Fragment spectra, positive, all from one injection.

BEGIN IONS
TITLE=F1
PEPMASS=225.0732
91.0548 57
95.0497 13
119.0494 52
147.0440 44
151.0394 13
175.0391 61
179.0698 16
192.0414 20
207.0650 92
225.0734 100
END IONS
Ion formula probably C9H14NaO5+. The call may need more than this one scan. Confidence 0.82. Collision energy 27.5.
Assigned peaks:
91.0548 C7H7+
95.0497 C6H7O+
119.0494 C8H7O+
147.0440 C9H7O2+
151.0394 C8H7O3+
225.0734 precursor

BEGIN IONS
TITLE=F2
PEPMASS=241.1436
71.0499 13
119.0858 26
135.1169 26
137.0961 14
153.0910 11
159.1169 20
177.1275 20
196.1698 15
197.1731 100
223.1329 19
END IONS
Likely formula C13H20O4 ([M+H]+, ion C13H21O4+). Confidence 0.96. Collision energy 27.5.
Assigned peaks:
71.0499 C4H7O+
119.0858 C9H11+
135.1169 C10H15+
137.0961 C9H13O+
153.0910 C9H13O2+
159.1169 C12H15+
177.1275 C12H17O+
223.1329 C13H19O3+

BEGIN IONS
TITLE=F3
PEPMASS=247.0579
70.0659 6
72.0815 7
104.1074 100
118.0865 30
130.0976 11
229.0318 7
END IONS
Ion formula probably C6H16O8P+. The call may need more than this one scan. Much of the strong signal is not assigned to this ion. Collision energy 27.5.

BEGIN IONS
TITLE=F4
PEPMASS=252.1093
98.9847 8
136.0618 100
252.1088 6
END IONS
Likely formula C10H13N5O3 ([M+H]+, ion C10H14N5O3+). Confidence 0.83. Collision energy 27.5.
Candidates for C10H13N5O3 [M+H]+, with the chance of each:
cordycepin, Nc1ncnc2c1ncn2C1OC(CO)CC1O, p=0.34
5'-deoxyadenosine, CC1OC(n2cnc3c(N)ncnc32)C(O)C1O, p=0.06
Oxetanocin A, Nc1ncnc2c1ncn2C1OC(CO)C1CO, p=0.04
Deoxyadenosine, Nc1ncnc2c1ncn2C1CC(O)C(CO)O1, p=0.03
something else, p=0.53
Assigned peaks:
136.0618 C5H6N5+
252.1088 precursor

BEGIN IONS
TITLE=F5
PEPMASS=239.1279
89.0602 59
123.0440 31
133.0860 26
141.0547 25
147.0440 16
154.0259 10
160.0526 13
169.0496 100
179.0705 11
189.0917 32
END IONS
[M+H]+ of C13H18O4, probably 3-hexyl-2-hydroxy-5-methoxycyclohexa-2,5-diene-1,4-dione, CCCCCCC1=C(O)C(=O)C=C(OC)C1=O. Class: Organooxygen compounds. Confidence 0.72. Collision energy 27.5.
Candidates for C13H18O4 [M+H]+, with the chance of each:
3-hexyl-2-hydroxy-5-methoxycyclohexa-2,5-diene-1,4-dione, CCCCCCC1=C(O)C(=O)C=C(OC)C1=O, p=0.72
something else, p=0.28
Assigned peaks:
89.0602 C4H9O2+
123.0440 C7H7O2+
133.0860 C6H13O3+
141.0547 C7H9O3+
154.0259 C7H6O4+•
160.0526 C10H8O2+•
169.0496 C8H9O4+ (piece *CC1=C(O)C(=O)C=C(OC)C1=O)
179.0705 C10H11O3+
189.0917 C12H13O2+

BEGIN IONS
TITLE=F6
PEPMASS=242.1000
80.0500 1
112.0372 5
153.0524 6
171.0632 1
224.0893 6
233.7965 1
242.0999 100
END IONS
[M+Na]+ of C9H17NO5, probably pantothenic acid, CC(C)(CO)C(O)C(=O)NCCC(=O)O. Confidence 0.85. Collision energy 27.5.
Candidates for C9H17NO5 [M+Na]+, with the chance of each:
pantothenic acid, CC(C)(CO)C(O)C(=O)NCCC(=O)O, p=0.85
something else, p=0.15
Assigned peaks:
80.0500 C5H6N+
112.0372 C3H7NNaO2+
153.0524 C6H10NaO3+
171.0632 C6H12NaO4+
224.0893 C9H15NNaO4+
242.0999 precursor

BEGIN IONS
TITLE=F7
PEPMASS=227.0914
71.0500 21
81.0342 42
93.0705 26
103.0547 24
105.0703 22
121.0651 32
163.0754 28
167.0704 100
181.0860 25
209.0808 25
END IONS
Likely formula C11H14O5 ([M+H]+, ion C11H15O5+). Confidence 0.84. Collision energy 27.5.
Assigned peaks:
71.0500 C4H7O+
81.0342 C5H5O+
93.0705 C7H9+
103.0547 C8H7+
105.0703 C8H9+
121.0651 C8H9O+
163.0754 C10H11O2+
167.0704 C9H11O3+
181.0860 C10H13O3+
209.0808 C11H13O4+

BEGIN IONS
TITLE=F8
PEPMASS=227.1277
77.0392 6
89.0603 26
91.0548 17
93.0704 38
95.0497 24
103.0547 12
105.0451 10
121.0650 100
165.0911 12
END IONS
[M+H]+ of C12H18O4, probably 2-[2-(2-phenoxyethoxy)ethoxy]ethanol, OCCOCCOCCOc1ccccc1. Class: Phenol ethers. Confidence 0.75. Collision energy 27.5.
Candidates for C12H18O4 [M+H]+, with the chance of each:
2-[2-(2-phenoxyethoxy)ethoxy]ethanol, OCCOCCOCCOc1ccccc1, p=0.75
something else, p=0.25
Assigned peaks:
77.0392 C6H5+ phenyl
89.0603 C4H9O2+ (piece *CCOCCO)
91.0548 C7H7+
93.0704 C7H9+
95.0497 C6H7O+ (piece *Oc1ccccc1)
103.0547 C8H7+
121.0650 C8H9O+ (piece *CCOc1ccccc1)
165.0911 C10H13O2+ (piece *CCOCCOc1ccccc1)

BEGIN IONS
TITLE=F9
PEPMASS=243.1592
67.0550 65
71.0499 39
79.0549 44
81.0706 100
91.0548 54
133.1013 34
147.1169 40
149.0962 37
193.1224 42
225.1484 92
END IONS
Likely formula C13H22O4 ([M+H]+, ion C13H23O4+). Confidence 0.79. Collision energy 27.5.
Assigned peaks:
67.0550 C5H7+
71.0499 C4H7O+
79.0549 C6H7+
81.0706 C6H9+
91.0548 C7H7+
133.1013 C10H13+
147.1169 C11H15+
149.0962 C10H13O+
193.1224 C12H17O2+
225.1484 C13H21O3+

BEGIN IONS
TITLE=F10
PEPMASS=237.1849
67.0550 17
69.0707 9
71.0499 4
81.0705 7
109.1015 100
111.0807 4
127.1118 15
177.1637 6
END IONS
Likely formula C15H24O2 ([M+H]+, ion C15H25O2+). Confidence 0.84. Collision energy 27.5.
Assigned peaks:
67.0550 C5H7+
69.0707 C5H9+
71.0499 C4H7O+
81.0705 C6H9+
109.1015 C8H13+
111.0807 C7H11O+
127.1118 C8H15O+
177.1637 C13H21+

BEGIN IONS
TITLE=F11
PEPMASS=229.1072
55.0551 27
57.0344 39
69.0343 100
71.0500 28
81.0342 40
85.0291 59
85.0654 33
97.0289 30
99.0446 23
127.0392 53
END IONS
Small ions: 127.0392 C6H7O3+, 99.0446 C5H7O2+, 97.0289 C5H5O2+. Collision energy 27.5.

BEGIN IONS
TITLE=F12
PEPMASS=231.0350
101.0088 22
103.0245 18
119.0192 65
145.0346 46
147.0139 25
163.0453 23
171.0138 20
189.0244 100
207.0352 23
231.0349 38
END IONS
Mass differences fit C2H2O to 189.0244, C2H4O2 to 171.0138, C3H2O3 to 145.0346. Collision energy 27.5.

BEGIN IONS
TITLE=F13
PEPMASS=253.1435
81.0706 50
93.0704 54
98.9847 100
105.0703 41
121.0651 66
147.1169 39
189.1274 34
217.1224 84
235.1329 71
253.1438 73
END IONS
Composition C14H21O4+; not identified further. Confidence 1.00. Collision energy 27.5.
Assigned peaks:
81.0706 C6H9+
93.0704 C7H9+
105.0703 C8H9+
121.0651 C8H9O+
147.1169 C11H15+
189.1274 C13H17O+
217.1224 C14H17O2+
235.1329 C14H19O3+
253.1438 precursor

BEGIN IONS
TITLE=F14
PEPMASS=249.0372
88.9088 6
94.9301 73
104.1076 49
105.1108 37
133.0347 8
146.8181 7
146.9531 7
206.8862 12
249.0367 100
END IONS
Likely inorganic or metal-containing ion. Confidence 0.80. Collision energy 27.5.

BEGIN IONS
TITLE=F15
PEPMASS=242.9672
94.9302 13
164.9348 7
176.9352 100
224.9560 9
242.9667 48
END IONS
Likely inorganic or metal-containing ion. Confidence 0.80. Collision energy 27.5.

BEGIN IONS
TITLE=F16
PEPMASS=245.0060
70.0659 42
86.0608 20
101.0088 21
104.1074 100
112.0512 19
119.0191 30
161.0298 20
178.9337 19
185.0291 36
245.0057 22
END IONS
Not annotated. Collision energy 27.5.

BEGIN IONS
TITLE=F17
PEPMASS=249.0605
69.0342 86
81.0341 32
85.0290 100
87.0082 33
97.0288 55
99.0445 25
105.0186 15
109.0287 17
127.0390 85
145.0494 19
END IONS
Tentatively O=C(O)CC(=O)OCC1OC(O)C(O)C(O)C1O or a related isomer (C9H14O9, [M+H-H2O]+). Confidence 0.53. Collision energy 27.5.
Candidates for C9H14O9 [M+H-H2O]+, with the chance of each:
O=C(O)CC(=O)OCC1OC(O)C(O)C(O)C1O, p=0.53
O=CC(O)C(O)C(O)C(O)COC(=O)CC(=O)O, p=0.04
something else, p=0.43
Assigned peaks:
69.0342 C4H5O+
81.0341 C5H5O+
85.0290 C4H5O2+
87.0082 C3H3O3+
97.0288 C5H5O2+
99.0445 C5H7O2+
105.0186 C3H5O4+
109.0287 C6H5O2+
127.0390 C6H7O3+
145.0494 C6H9O4+

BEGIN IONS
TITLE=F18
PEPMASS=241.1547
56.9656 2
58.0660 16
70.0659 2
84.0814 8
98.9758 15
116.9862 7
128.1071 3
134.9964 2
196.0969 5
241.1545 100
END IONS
Ion formula probably C12H21N2O3+. The call may need more than this one scan. Confidence 0.82. Collision energy 27.5.
Assigned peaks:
58.0660 C3H8N+
70.0659 C4H8N+
84.0814 C5H10N+
128.1071 C7H14NO+
196.0969 C10H14NO3+
241.1545 precursor

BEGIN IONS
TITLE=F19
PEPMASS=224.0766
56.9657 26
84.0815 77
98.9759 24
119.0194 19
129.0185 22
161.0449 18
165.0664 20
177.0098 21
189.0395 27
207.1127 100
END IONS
Ion formula probably C7H14NO7+. The call may need more than this one scan. Much of the strong signal is not assigned to this ion. Collision energy 27.5.

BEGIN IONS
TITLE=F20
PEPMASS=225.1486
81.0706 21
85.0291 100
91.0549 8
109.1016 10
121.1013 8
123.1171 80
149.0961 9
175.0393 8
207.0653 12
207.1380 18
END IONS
Likely formula C13H20O3 ([M+H]+, ion C13H21O3+). Confidence 0.90. Collision energy 27.5.
Assigned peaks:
81.0706 C6H9+
85.0291 C4H5O2+
91.0549 C7H7+
109.1016 C8H13+
121.1013 C9H13+
123.1171 C9H15+
149.0961 C10H13O+
207.1380 C13H19O2+

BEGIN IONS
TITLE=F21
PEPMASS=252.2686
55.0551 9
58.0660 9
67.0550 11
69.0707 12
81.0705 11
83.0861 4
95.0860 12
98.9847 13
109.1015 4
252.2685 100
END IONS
Composition C17H34N+; not identified further. Confidence 1.00. Collision energy 27.5.
Candidates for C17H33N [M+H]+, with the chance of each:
N-ethylpentadeca-4,14-dien-1-amine, C=CCCCCCCCCC=CCCCNCC, p=0.10
2-methyl-6-[(E)-undec-2-enyl]piperidine, CCCCCCCCC=CCC1CCCC(C)N1, p=0.07
C=CCCCCCCCCC=CCCCN(C)C (in silico), p=0.03
something else, p=0.80
Assigned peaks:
55.0551 C4H7+
58.0660 C3H8N+
67.0550 C5H7+
69.0707 C5H9+
81.0705 C6H9+
83.0861 C6H11+
95.0860 C7H11+
109.1015 C8H13+
252.2685 precursor

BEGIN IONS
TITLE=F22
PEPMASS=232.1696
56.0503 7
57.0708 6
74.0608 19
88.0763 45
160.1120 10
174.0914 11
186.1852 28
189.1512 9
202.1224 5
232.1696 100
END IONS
Ion formula probably C15H22NO+. Confidence 0.89. Collision energy 27.5.
Assigned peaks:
56.0503 C3H6N+
57.0708 C4H9+
74.0608 C3H8NO+
88.0763 C4H10NO+
160.1120 C11H14N+
174.0914 C11H12NO+
189.1512 C13H19N+•
202.1224 C13H16NO+
232.1696 precursor

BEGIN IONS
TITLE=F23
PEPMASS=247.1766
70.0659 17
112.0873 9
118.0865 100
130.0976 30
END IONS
Formula candidates: C10H23N4O3+ (score 0.61, explains 71%). If right, neutral C10H22N4O3, [M+H]+. Under C10H23N4O3+: main product ions: 130.0976 C5H12N3O+, 118.0865 C5H12NO2+, 112.0873 C5H10N3+, 70.0659 C4H8N+. Collision energy 27.5.

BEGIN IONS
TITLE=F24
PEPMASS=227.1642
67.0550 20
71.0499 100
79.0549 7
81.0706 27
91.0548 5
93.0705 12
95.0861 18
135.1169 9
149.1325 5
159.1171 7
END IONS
Tentatively the lipid FA 12:2;O methyl ester (C13H22O3, [M+H]+). Confidence 0.59. Collision energy 27.5.
Assigned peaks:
67.0550 C5H7+
71.0499 C4H7O+
79.0549 C6H7+
81.0706 C6H9+
91.0548 C7H7+
93.0705 C7H9+
95.0861 C7H11+
135.1169 C10H15+
149.1325 C11H17+
159.1171 C12H15+

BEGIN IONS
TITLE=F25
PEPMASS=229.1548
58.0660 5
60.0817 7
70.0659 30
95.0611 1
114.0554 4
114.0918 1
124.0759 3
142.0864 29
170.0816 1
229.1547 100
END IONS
[M]+ of C11H21N2O3; best candidate, uncertain: Tmap, CC(C(=O)N1CCCC1C(=O)[O-])[N+](C)(C)C. Confidence 0.70. Collision energy 27.5.
Candidates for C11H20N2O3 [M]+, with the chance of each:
Tmap, CC(C(=O)N1CCCC1C(=O)[O-])[N+](C)(C)C, p=0.70
something else, p=0.30
Assigned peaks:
58.0660 C3H8N+
60.0817 C3H10N+
70.0659 C4H8N+
95.0611 C5H7N2+
114.0554 C5H8NO2+
114.0918 C6H12NO+
124.0759 C7H10NO+
142.0864 C7H12NO2+
170.0816 C8H12NO3+
229.1547 precursor

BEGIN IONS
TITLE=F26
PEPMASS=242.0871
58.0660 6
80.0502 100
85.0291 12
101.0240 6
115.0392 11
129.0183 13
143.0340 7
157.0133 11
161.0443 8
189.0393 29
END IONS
Ion formula probably C7H16NO8+. Confidence 0.83. Collision energy 27.5.
Assigned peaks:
58.0660 C3H8N+
80.0502 C5H6N+
85.0291 C4H5O2+
101.0240 C4H5O3+
115.0392 C5H7O3+
129.0183 C5H5O4+
143.0340 C6H7O4+
157.0133 C6H5O5+
161.0443 C6H9O5+
189.0393 C7H9O6+

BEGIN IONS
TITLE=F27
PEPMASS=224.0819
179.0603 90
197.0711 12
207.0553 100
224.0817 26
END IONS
[M+H]+ of C13H9N3O, probably phenazine-1-carboxamide, NC(=O)c1cccc2nc3ccccc3nc12. Class: Diazanaphthalenes. Confidence 0.85. Collision energy 27.5.
Candidates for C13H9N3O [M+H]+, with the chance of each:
phenazine-1-carboxamide, NC(=O)c1cccc2nc3ccccc3nc12, p=0.85
something else, p=0.15
Assigned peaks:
179.0603 C12H7N2+
197.0711 C12H9N2O+
207.0553 C13H7N2O+
224.0817 precursor

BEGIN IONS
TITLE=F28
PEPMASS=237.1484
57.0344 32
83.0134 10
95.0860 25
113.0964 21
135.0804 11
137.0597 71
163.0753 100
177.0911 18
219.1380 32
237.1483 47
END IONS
Likely formula C14H20O3 ([M+H]+, ion C14H21O3+). Confidence 0.89. Collision energy 27.5.
Assigned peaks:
57.0344 C3H5O+
83.0134 C4H3O2+
95.0860 C7H11+
113.0964 C7H13O+
135.0804 C9H11O+
137.0597 C8H9O2+
163.0753 C10H11O2+
177.0911 C11H13O2+
219.1380 C14H19O2+
237.1483 precursor

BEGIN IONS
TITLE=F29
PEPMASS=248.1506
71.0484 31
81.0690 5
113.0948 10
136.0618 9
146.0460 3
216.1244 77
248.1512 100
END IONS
Likely formula C12H17N5O ([M+H]+, ion C12H18N5O+). Confidence 0.76. Collision energy 27.5.
Candidates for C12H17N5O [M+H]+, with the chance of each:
N-(3-methoxycyclohexyl)-7H-purin-6-amine, COC1CCCC(Nc2ncnc3nc[nH]c23)C1, p=0.13
N-(3-methoxy-2,2-dimethylcyclobutyl)-7H-purin-6-amine, COC1CC(Nc2ncnc3nc[nH]c23)C1(C)C, p=0.08
something else, p=0.79
Assigned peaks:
71.0484 C4H7O+
81.0690 C6H9+
136.0618 C5H6N5+
146.0460 C6H4N5+
216.1244 C11H14N5+
248.1512 precursor

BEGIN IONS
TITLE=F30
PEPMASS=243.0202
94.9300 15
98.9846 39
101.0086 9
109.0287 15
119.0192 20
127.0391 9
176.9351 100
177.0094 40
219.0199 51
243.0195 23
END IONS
No annotation. Collision energy 27.5.

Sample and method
Source given for the study: Ardisia japonica
Acquired on: Q Exactive
Dataset: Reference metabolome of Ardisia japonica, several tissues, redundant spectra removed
